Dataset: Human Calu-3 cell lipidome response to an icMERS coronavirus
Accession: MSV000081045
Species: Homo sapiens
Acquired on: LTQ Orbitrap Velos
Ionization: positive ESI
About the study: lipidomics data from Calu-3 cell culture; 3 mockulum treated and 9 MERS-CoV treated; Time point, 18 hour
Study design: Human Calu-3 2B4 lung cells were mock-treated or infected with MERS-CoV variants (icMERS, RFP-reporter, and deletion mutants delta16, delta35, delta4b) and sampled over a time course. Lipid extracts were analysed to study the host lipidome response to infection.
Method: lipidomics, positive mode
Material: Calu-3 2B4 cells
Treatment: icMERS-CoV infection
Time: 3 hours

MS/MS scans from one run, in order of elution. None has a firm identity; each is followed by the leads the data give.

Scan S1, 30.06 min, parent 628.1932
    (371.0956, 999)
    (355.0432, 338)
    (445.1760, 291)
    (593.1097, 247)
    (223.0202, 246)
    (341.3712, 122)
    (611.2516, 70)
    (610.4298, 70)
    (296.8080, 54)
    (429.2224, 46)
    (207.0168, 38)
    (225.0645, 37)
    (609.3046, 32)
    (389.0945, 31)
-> Formula candidates: C36H31NNaO8+, score 0.09. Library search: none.

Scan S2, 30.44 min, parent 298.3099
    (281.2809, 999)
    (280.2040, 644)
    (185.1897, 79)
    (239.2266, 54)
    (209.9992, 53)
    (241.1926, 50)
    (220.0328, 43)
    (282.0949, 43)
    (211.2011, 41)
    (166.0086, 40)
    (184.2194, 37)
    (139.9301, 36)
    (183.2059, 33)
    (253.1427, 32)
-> Ion formula probably C19H40NO+.

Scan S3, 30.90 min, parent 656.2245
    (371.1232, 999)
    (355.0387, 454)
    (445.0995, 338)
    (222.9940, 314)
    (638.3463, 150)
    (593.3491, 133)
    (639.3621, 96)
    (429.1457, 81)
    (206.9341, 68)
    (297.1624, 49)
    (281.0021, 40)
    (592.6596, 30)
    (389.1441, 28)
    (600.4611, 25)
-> Ion formula probably C31H35N7NaO6S+. (p = 0.53)

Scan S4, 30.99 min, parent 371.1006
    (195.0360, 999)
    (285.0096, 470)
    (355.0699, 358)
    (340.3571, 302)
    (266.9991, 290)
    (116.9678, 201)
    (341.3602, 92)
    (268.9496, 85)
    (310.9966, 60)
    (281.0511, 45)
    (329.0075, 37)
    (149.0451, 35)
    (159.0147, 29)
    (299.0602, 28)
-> Likely siloxane background ion. (p = 0.95)

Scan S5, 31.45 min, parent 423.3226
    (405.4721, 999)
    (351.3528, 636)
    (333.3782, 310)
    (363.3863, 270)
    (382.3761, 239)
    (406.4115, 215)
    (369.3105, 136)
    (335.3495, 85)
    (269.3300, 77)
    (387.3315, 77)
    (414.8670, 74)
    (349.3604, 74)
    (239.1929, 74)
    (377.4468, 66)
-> Ion formula probably C27H44NaO2+. Another ion of the same compound would help confirm this. Some main peaks are unassigned, so the spectrum may be mixed.

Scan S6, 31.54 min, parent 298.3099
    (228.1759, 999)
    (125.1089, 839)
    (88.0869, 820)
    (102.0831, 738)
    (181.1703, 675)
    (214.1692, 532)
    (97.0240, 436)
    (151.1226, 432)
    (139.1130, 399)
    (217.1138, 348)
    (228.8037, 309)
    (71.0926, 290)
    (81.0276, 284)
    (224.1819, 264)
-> Ion formula probably C19H40NO+. Some main peaks are unassigned, so the spectrum may be mixed.

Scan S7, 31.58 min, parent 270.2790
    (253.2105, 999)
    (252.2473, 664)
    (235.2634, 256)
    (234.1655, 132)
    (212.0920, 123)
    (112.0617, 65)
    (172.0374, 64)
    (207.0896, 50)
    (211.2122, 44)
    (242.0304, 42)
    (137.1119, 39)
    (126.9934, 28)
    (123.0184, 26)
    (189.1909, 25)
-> Ion formula probably C17H36NO+. A better scan would help confirm this. Some main peaks are unassigned, so the spectrum may be mixed.

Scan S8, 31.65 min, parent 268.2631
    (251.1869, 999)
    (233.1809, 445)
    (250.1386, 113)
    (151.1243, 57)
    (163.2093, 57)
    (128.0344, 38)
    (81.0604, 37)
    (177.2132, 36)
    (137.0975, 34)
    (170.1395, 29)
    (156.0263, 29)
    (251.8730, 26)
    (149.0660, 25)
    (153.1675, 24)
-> Ion formula C17H34NO+; adduct and structure open. A better scan would help confirm this. Some main peaks are unassigned, so the spectrum may be mixed.

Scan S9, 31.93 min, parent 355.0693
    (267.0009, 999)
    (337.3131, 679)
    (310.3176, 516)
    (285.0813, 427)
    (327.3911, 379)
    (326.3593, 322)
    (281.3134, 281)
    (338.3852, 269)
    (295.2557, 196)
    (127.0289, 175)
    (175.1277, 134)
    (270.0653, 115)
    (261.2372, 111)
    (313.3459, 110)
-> Likely siloxane background ion. A better scan would help confirm this. (p = 0.93)

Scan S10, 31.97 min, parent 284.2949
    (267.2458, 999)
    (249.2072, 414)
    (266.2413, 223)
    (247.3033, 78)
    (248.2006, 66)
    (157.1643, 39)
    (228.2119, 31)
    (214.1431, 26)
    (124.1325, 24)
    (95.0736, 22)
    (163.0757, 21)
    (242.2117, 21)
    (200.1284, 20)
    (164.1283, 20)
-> Ion formula probably C18H38NO+. A better scan would help confirm this. Some main peaks are unassigned, so the spectrum may be mixed.

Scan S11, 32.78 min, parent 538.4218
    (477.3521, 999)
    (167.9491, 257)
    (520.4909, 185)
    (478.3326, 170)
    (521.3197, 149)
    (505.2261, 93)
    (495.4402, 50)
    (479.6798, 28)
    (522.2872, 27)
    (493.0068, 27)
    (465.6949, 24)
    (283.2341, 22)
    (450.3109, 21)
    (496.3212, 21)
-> Ion formula C28H61NO6P+; adduct and structure open. A better scan would help confirm this. Some main peaks are unassigned, so the spectrum may be mixed.

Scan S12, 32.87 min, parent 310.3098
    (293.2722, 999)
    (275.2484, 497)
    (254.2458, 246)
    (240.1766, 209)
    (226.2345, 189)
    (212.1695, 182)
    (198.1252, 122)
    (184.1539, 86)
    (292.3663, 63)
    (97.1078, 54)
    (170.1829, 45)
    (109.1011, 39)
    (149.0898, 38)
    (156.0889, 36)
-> Ion formula probably C20H40NO+.

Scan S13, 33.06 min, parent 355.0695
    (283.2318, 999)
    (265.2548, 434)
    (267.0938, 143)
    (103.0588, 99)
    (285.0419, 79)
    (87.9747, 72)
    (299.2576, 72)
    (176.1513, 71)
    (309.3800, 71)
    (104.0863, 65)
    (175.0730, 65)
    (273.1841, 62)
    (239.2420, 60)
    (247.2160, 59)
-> Likely siloxane background ion. A better scan would help confirm this. (p = 0.93)

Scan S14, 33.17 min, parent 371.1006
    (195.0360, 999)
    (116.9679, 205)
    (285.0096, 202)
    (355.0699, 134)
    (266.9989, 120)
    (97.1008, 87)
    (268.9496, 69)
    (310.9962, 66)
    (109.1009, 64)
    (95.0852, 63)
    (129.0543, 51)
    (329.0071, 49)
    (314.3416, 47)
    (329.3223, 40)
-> Low-mass fragments fit 129.0543 C6H9O3+, 109.1009 C8H13+, 97.1008 C7H13+, 95.0852 C7H11+. Formula: undetermined. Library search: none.

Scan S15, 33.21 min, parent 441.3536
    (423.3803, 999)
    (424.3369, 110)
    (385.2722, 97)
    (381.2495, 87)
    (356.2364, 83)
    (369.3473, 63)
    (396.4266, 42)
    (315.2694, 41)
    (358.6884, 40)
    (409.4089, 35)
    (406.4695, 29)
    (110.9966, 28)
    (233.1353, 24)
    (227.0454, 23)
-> Ion formula probably C24H50NaO5+. Another ion of the same compound would help confirm this. Some main peaks are unassigned, so the spectrum may be mixed.

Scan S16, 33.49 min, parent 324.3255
    (324.3257, 999) "C21H42NO+ precursor"
    (307.2992, 197) "C21H39O+ loss of NH3"
    (289.2888, 160) "C21H37+ loss of H2O + NH3"
    (97.1008, 53) "C7H13+"
    (111.1167, 44) "C8H15+"
    (149.1324, 40) "C11H17+"
    (114.0911, 39) "C6H12NO+"
    (95.0851, 35) "C7H11+"
    (128.1068, 32) "C7H14NO+"
    (142.1226, 32) "C8H16NO+"
    (135.1167, 32) "C10H15+"
    (109.1009, 31) "C8H13+"
    (163.1480, 30) "C12H19+"
    (156.1383, 26) "C9H18NO+"
-> Ion C21H42NO+, likely [M+H]+ of C21H41NO; structure open. (p = 0.94)

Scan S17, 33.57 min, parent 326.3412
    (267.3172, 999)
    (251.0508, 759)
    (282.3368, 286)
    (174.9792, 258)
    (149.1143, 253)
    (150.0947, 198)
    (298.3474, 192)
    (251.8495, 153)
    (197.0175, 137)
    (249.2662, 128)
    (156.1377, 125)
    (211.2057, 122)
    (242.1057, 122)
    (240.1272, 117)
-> Ion formula probably C21H44NO+. Some main peaks are unassigned, so the spectrum may be mixed.

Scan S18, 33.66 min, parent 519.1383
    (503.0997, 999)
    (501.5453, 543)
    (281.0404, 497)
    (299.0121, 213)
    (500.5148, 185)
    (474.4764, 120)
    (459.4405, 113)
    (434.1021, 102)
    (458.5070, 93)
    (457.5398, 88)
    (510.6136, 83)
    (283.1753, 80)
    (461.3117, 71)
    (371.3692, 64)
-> Likely siloxane background ion. A better scan would help confirm this. (p = 0.93)

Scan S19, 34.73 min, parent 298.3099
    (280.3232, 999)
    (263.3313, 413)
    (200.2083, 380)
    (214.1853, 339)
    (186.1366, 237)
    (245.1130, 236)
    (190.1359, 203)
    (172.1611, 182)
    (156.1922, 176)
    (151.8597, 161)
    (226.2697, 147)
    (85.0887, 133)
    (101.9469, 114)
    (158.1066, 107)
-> Ion formula probably C19H40NO+. Some main peaks are unassigned, so the spectrum may be mixed.

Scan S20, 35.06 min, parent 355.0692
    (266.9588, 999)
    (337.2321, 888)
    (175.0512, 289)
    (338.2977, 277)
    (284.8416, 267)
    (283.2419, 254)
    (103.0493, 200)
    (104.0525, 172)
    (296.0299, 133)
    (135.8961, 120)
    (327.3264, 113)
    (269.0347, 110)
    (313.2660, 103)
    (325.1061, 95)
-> Likely siloxane background ion. A better scan would help confirm this. (p = 0.93)

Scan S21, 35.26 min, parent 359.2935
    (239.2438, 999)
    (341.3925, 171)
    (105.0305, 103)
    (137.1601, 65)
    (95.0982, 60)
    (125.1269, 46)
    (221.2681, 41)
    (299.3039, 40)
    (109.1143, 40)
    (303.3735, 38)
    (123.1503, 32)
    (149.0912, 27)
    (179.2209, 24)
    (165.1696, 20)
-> Ion formula C24H39O2+; adduct and structure open. A better scan would help confirm this. Some main peaks are unassigned, so the spectrum may be mixed.

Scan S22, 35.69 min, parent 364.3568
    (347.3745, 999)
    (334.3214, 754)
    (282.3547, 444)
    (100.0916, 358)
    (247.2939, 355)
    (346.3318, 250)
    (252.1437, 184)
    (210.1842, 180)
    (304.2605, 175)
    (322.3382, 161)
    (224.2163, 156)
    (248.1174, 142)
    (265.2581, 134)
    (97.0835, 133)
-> Ion formula probably C24H46NO+. A better scan would help confirm this. Some main peaks are unassigned, so the spectrum may be mixed.

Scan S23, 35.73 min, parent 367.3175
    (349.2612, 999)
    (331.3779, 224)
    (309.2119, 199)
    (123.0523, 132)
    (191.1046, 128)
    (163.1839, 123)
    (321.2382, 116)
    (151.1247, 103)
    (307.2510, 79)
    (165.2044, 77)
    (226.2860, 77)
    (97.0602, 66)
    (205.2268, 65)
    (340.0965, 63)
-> Ion formula probably C21H44NaO3+. Another ion of the same compound would help confirm this. Some main peaks are unassigned, so the spectrum may be mixed.

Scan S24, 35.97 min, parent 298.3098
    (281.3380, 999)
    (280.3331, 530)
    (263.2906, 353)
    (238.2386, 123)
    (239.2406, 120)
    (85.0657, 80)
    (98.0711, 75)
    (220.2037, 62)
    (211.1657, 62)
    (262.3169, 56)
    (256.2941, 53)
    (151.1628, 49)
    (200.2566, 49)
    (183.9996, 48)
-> Ion formula probably C19H40NO+. Some main peaks are unassigned, so the spectrum may be mixed.

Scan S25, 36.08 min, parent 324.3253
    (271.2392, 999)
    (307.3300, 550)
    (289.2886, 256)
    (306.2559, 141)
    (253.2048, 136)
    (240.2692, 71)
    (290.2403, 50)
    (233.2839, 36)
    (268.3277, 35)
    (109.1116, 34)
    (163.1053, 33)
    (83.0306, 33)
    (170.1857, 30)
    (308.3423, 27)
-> Ion formula C21H42NO+; adduct and structure open. A better scan would help confirm this. Some main peaks are unassigned, so the spectrum may be mixed.

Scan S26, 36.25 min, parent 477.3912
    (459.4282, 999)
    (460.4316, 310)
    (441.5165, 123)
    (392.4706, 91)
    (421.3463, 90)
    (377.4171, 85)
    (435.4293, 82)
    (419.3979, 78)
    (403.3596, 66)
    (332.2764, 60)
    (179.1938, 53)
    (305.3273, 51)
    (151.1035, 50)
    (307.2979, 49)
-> Ion formula probably C28H54NaO4+. Another ion of the same compound would help confirm this. Some main peaks are unassigned, so the spectrum may be mixed.

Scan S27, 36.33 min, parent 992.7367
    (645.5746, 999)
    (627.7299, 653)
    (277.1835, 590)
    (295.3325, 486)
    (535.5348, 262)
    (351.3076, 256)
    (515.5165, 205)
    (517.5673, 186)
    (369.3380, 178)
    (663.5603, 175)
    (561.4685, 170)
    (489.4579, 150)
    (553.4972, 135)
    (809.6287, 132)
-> Ion formula probably C57H102NO12+. A better scan would help confirm this.

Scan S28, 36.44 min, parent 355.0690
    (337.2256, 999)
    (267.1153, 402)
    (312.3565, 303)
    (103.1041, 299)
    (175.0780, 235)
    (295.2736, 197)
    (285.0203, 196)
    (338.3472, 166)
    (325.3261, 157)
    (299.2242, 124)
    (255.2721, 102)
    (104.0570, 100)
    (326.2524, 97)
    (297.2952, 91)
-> Likely siloxane background ion. A better scan would help confirm this. (p = 0.93)

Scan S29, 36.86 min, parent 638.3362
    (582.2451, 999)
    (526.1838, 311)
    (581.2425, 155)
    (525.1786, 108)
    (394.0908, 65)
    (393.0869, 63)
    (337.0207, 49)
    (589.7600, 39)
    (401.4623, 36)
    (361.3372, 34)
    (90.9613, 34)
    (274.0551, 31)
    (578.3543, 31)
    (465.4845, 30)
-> Ion formula probably C33H54NO7P2+. Another ion of the same compound would help confirm this. Some main peaks are unassigned, so the spectrum may be mixed.
